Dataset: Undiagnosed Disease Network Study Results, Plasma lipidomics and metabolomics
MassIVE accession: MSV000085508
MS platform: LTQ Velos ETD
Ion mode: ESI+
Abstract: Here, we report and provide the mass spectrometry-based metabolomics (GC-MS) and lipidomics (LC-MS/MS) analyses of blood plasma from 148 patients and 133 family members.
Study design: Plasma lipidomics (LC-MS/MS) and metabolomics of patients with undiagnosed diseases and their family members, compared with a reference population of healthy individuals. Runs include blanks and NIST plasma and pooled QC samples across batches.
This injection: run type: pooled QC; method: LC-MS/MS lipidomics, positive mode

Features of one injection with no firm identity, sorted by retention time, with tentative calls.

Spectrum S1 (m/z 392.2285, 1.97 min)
1. 92.9218 / 11
2. 97.0646 / 91 (C6H9O+)
3. 99.0441 / 100 (C5H7O2+)
4. 101.0597 / 38 (C5H9O2+)
5. 109.0645 / 19 (C7H9O+)
6. 111.0451 / 13 (C6H7O2+)
7. 111.0801 / 21 (C7H11O+)
8. 113.0597 / 53 (C6H9O2+)
9. 115.0756 / 52 (C6H11O2+)
10. 123.0805 / 38 (C8H11O+)
11. 125.0595 / 15 (C7H9O2+)
12. 125.0962 / 12 (C8H13O+)
13. 127.0755 / 20 (C7H11O2+)
14. 131.0705 / 27 (C6H11O3+)
15. 141.0916 / 17 (C8H13O2+)
16. 149.0228 / 19 (C8H5O3+)
17. 157.0867 / 37 (C8H13O3+)
18. 160.9439 / 14
19. 169.0867 / 24 (C9H13O3+)
20. 243.2786 / 15
21. 286.0581 / 12
22. 318.3829 / 14
23. 332.1680 / 13
24. 386.7365 / 13
-> Tentative composition C18H34NO8+. Estimated probability 0.64.

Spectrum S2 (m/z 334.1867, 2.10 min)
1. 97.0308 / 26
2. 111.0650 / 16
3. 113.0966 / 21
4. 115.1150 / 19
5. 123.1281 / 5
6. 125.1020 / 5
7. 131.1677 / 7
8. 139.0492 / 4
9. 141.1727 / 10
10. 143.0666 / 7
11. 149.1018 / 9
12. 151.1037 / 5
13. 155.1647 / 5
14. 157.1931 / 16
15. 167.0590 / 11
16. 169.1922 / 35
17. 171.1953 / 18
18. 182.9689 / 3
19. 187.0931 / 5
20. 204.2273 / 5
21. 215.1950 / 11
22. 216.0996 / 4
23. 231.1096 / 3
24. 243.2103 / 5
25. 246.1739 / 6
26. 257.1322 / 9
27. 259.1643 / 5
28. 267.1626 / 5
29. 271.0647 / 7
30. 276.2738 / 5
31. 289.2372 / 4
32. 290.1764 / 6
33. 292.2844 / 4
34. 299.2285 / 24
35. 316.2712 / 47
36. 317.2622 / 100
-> Ion formula C15H28NO7+; adduct and structure open. A better scan would help confirm this. Some main peaks are unassigned, so the spectrum may be mixed.

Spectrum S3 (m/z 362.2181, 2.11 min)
1. 97.0648 / 95 (C6H9O+)
2. 98.0712 / 8
3. 99.0441 / 100 (C5H7O2+)
4. 101.0597 / 41 (C5H9O2+)
5. 107.0858 / 11 (C8H11+)
6. 109.0637 / 12
7. 111.0805 / 25 (C7H11O+)
8. 113.0598 / 46 (C6H9O2+)
9. 115.0754 / 48 (C6H11O2+)
10. 123.0811 / 25 (C8H11O+)
11. 131.0704 / 24 (C6H11O3+)
12. 137.0980 / 12
13. 141.0918 / 17 (C8H13O2+)
14. 157.0864 / 27 (C8H13O3+)
15. 184.8541 / 10
16. 197.1629 / 8
17. 200.9679 / 9
18. 313.1816 / 10
-> C17H32NO7+; most likely C17H28O7 as [M+NH4]+. No structure assigned. Estimated probability 0.79.

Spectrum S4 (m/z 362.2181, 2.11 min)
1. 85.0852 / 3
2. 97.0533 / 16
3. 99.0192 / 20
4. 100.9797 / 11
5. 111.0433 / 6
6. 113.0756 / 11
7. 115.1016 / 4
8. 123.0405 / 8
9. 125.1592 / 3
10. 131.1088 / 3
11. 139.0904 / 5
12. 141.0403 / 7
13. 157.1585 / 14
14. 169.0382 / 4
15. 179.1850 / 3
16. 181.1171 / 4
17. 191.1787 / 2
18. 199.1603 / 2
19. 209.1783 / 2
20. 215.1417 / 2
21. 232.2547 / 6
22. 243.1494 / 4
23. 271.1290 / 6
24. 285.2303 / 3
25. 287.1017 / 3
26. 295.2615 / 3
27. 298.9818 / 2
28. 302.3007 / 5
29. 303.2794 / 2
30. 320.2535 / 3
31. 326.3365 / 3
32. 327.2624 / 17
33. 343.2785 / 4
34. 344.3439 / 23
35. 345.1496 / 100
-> Ion formula C17H32NO7+; adduct and structure open. A better scan would help confirm this. Some main peaks are unassigned, so the spectrum may be mixed.

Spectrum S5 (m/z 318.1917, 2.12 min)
1. 95.0854 / 7 (C7H11+)
2. 97.0647 / 45 (C6H9O+)
3. 99.0440 / 100 (C5H7O2+)
4. 99.0808 / 2
5. 101.0596 / 13 (C5H9O2+)
6. 109.0647 / 4 (C7H9O+)
7. 109.1011 / 4
8. 111.0441 / 4 (C6H7O2+)
9. 111.0806 / 5 (C7H11O+)
10. 113.0598 / 8 (C6H9O2+)
11. 115.0754 / 35 (C6H11O2+)
12. 123.0808 / 6 (C8H11O+ (loss of C7H17NO5))
13. 125.0598 / 6 (C7H9O2+ (loss of C8H19NO4))
14. 127.0758 / 3
15. 137.0966 / 5 (C9H13O+ (loss of C6H15NO5))
16. 141.0912 / 6 (C8H13O2+ (loss of C7H15NO4))
17. 143.0713 / 4 (C7H11O3+ (loss of C8H17NO3))
18. 145.0488 / 5 (C6H9O4+ (loss of C9H19NO2))
19. 153.0918 / 2
20. 155.0687 / 3
21. 157.0861 / 40 (C8H13O3+ (loss of C7H15NO3))
22. 165.0916 / 4 (C10H13O2+ (loss of C5H15NO4))
23. 169.0863 / 7 (C9H13O3+ (loss of C6H15NO3))
24. 195.1020 / 2
25. 203.0905 / 3
26. 318.1897 / 7 (precursor)
-> C15H28NO6+; most likely C15H24O6 as [M+NH4]+. No structure assigned. Estimated probability 0.88.
Ranked candidates for C15H24O6 [M+NH4]+: 0.11 CC=COC1C(C2COC(C)(C)O2)OC2OC(C)(C)OC21; 0.89 something else

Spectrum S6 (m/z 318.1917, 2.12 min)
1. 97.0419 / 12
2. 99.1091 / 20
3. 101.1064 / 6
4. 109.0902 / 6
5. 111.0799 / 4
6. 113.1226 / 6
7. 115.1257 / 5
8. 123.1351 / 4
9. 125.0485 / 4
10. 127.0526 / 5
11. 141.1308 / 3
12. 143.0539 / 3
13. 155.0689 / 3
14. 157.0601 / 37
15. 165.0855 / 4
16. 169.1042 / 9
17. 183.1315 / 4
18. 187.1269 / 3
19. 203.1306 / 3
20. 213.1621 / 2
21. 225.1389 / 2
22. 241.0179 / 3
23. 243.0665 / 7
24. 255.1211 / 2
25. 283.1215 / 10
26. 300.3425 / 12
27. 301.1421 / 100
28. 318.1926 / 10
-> Ion formula C15H28NO6+; adduct and structure open. A better scan would help confirm this. Some main peaks are unassigned, so the spectrum may be mixed.

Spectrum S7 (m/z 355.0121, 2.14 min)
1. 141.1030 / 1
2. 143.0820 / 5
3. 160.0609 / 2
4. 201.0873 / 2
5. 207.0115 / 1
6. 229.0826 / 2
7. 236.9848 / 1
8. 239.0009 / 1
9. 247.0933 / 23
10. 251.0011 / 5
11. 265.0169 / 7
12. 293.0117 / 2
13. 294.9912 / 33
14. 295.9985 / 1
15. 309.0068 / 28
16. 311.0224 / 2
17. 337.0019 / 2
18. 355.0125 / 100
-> Losses from the precursor: CH2O2 to 309.0068, C2H4O2 to 294.9912. Fragments with one fitting formula: 143.0820 C6H11N2O2+.

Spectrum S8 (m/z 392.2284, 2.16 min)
1. 97.0648 / 80 (C6H9O+)
2. 99.0440 / 100 (C5H7O2+)
3. 101.0598 / 52 (C5H9O2+)
4. 109.0657 / 23 (C7H9O+)
5. 111.0443 / 29 (C6H7O2+)
6. 111.0799 / 20 (C7H11O+)
7. 113.0597 / 69 (C6H9O2+)
8. 115.0757 / 39 (C6H11O2+)
9. 123.0806 / 35 (C8H11O+)
10. 125.0599 / 19 (C7H9O2+)
11. 127.0755 / 31 (C7H11O2+)
12. 131.0699 / 38 (C6H11O3+)
13. 141.0909 / 28 (C8H13O2+)
14. 149.0236 / 20 (C8H5O3+)
15. 153.0924 / 13
16. 157.0862 / 35 (C8H13O3+)
17. 169.0864 / 24 (C9H13O3+)
18. 257.1252 / 12 (C12H19NO5+•)
19. 374.1852 / 12
-> Tentative composition C18H34NO8+. Estimated probability 0.64.

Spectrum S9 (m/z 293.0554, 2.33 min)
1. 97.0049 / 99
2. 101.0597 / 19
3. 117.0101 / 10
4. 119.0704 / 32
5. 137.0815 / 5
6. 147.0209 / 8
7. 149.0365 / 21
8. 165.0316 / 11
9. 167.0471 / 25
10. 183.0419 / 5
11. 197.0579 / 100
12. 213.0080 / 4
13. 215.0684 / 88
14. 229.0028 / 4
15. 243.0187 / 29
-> Reads as inorganic or metal-containing ion. A better scan would help confirm this. Estimated probability 0.78.

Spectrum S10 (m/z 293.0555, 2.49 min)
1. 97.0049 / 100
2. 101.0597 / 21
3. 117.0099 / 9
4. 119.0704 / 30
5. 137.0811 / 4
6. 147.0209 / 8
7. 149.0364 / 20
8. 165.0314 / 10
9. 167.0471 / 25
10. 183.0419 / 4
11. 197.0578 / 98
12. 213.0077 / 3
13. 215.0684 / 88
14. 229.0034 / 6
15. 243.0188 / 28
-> Reads as inorganic or metal-containing ion. A better scan would help confirm this. Estimated probability 0.78.

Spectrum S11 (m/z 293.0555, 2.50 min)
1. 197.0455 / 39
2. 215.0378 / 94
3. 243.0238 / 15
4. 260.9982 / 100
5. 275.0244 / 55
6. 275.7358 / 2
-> Reads as inorganic or metal-containing ion. A better scan would help confirm this. Estimated probability 0.78.

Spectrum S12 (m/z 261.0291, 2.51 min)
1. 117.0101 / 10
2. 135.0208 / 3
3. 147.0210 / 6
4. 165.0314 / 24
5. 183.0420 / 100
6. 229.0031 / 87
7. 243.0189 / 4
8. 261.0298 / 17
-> Reads as metal adduct ion. Estimated probability 0.72.

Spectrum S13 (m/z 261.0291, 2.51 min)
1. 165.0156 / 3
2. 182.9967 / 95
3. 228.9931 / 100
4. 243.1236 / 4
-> Reads as metal adduct ion. A better scan would help confirm this. Estimated probability 0.71.

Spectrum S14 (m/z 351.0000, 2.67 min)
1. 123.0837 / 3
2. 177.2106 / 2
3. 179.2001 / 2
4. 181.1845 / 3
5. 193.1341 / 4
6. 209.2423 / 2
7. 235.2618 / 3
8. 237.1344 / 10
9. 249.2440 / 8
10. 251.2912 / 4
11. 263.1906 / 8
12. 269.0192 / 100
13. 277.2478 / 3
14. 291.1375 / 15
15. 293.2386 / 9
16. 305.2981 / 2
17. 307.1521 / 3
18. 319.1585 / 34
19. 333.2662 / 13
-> Likely salt cluster ion: C8H12O8Na5+. A better scan would help confirm this. Estimated probability 0.83.

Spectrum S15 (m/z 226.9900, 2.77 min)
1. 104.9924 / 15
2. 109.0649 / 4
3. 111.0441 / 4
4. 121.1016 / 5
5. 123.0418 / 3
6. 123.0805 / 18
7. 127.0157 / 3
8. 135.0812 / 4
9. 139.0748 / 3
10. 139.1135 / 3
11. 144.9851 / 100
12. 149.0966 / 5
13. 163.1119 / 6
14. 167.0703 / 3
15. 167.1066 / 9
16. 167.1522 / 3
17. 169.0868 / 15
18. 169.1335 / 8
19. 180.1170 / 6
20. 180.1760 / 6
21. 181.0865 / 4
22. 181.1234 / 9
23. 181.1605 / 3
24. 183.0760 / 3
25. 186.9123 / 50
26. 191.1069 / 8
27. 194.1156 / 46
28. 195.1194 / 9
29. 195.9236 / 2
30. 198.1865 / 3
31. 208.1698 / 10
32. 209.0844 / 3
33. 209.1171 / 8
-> Reads as inorganic or metal-containing ion. A better scan would help confirm this. Estimated probability 0.76.

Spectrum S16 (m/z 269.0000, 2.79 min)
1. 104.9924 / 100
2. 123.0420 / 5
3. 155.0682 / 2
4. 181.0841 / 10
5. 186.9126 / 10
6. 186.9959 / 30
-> Likely salt cluster ion: C6H9O6Na4+. A better scan would help confirm this. Estimated probability 0.89.
